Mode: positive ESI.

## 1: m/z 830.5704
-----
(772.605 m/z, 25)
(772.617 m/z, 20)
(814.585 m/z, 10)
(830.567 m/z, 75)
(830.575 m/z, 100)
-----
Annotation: Tentative composition C48H81NO8P+. Retention 663 s.

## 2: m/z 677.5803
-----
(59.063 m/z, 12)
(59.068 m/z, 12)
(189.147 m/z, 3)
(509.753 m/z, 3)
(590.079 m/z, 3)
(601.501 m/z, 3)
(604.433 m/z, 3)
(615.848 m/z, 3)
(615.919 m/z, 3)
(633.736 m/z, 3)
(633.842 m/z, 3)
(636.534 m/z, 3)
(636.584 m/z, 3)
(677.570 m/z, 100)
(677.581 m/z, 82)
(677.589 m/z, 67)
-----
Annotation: Tentative composition C41H77N2O5+. This ion alone may not settle the call. Retention 760 s.

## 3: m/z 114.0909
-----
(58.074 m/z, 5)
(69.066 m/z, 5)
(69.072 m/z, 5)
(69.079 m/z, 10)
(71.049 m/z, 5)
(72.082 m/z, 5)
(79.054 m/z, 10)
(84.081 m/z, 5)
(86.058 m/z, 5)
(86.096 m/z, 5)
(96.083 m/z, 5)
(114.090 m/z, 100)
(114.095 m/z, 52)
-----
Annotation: C6H12NO+; most likely C6H11NO as [M+H]+. No structure assigned. Retention 1008 s.

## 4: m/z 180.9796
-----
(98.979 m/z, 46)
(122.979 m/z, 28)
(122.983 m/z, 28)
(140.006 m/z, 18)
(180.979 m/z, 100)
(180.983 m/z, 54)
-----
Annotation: Likely inorganic or metal-containing ion. Retention 1074 s.

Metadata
Organism or sample type: Homo sapiens
Preparation in this study: Plasma lipid extraction; UPLC (ACQUITY H-Class) coupled to TripleTOF 5600 mass spectrometer.
Study design: Plasma lipidomics of women with cervical intraepithelial neoplasia grades 1 and 2/3, cervical cancer, and healthy controls. The study asks how plasma lipids change along progression from normal to precancer to cancer.
This injection: material: plasma
Dataset: Comparable plasma lipid changes in patients with high-grade cervical intraepithelial neoplasia and patients with cervical cancer
Accession: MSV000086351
